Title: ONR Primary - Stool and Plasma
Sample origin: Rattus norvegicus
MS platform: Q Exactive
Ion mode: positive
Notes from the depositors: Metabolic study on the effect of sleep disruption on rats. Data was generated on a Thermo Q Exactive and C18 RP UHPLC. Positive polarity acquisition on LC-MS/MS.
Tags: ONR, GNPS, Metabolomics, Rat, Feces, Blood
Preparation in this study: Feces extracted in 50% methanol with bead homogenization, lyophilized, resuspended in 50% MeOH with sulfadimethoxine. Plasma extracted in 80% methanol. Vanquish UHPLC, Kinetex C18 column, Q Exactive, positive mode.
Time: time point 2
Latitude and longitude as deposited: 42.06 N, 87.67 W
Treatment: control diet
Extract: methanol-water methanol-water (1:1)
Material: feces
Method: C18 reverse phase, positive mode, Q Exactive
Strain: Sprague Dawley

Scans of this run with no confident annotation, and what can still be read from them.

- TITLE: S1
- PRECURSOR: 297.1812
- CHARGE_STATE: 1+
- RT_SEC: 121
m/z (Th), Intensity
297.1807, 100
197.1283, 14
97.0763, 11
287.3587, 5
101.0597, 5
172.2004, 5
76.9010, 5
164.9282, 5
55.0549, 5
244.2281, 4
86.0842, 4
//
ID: Ion formula probably C15H25N2O4+. A better scan would help confirm this.

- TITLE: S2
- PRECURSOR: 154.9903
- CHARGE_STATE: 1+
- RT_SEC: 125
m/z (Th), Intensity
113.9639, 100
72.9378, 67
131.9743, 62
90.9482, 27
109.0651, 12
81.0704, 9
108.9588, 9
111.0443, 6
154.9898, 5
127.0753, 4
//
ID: Likely inorganic or metal-containing ion.

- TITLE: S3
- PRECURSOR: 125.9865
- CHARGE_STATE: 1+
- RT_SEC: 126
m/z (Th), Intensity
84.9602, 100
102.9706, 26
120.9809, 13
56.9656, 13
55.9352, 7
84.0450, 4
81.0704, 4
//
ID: Likely calcium adduct ion: CaC3H4NO2+.

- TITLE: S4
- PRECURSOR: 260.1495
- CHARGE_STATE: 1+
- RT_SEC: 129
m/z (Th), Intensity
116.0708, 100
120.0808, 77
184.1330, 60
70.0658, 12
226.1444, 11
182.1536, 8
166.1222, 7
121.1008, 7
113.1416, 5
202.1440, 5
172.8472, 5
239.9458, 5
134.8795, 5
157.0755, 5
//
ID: Ion formula probably C12H22NO5+.

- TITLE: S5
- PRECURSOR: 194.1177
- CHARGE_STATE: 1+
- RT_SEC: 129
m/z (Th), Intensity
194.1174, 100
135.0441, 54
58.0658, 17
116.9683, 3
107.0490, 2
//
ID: Peaks explained: 135.0441 C8H7O2+, 58.0658 C3H8N+. Tentatively (4-carboxyphenyl)methyl-trimethylazanium, C[N+](C)(C)Cc1ccc(C(=O)O)cc1 (C11H16NO2, [M]+).
Possible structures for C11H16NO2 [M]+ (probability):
- (4-carboxyphenyl)methyl-trimethylazanium, C[N+](C)(C)Cc1ccc(C(=O)O)cc1 58%
- (3-carboxyphenyl)methyl-trimethylazanium, C[N+](C)(C)Cc1cccc(C(=O)O)c1 6%
- other 36%

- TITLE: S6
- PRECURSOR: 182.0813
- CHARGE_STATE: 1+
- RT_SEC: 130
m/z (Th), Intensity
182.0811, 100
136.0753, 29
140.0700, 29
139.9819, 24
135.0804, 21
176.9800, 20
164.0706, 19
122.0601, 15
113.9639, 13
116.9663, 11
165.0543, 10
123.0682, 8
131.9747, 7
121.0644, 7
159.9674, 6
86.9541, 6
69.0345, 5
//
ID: Main product ions: 164.0706 C9H10NO2+, 140.0700 C7H10NO2+, 136.0753 C8H10NO+. Likely formula C9H11NO3 ([M+H]+, ion C9H12NO3+).

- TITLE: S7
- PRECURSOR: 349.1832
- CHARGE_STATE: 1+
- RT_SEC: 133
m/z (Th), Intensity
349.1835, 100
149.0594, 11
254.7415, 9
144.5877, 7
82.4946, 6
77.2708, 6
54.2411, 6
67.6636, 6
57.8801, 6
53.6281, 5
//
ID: Composition C14H30NaO8+; not identified further. This ion alone may not settle the call.

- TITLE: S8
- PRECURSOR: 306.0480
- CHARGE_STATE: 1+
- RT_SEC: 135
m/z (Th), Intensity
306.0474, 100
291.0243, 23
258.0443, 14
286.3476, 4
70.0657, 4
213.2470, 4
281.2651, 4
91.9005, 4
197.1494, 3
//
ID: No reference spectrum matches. No formula scored well. Neutral losses: CH4S to 258.0443. By mass alone: 70.0657 C4H8N+.
